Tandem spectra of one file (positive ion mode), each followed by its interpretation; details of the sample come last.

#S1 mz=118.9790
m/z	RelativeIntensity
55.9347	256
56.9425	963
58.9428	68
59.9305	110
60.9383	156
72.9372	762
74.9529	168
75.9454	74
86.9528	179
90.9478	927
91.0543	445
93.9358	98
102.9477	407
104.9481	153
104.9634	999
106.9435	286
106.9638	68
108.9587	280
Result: Reads as inorganic or metal-containing ion. (p = 0.80). RT = 12.8 min Energy setting: 40.

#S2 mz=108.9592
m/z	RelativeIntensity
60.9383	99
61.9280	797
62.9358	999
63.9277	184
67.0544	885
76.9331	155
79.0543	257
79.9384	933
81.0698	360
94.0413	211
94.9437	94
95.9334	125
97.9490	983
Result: Reads as inorganic or metal-containing ion. (p = 0.65). RT = 12.8 min Energy setting: 40.

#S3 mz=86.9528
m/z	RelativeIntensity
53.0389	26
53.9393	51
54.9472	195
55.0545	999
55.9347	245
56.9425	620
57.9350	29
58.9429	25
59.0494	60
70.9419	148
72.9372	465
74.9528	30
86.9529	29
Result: Reads as inorganic or metal-containing ion. (p = 0.80) The spectrum may be mixed. RT = 12.8 min Energy setting: 40.

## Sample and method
Source: Homo sapiens
Acquired on: Thermo Q Exactive HF-X Orbitrap
Method: reversed phase C18, positive mode
Treatment: beta-glucan
Material: monocytes (cultured cells)
Run details: chromatography: Reversed phase; ACQUITY UPLC BEH C18 (100 x 2.1mm,1.7um); sample source: Cultured cells
Title: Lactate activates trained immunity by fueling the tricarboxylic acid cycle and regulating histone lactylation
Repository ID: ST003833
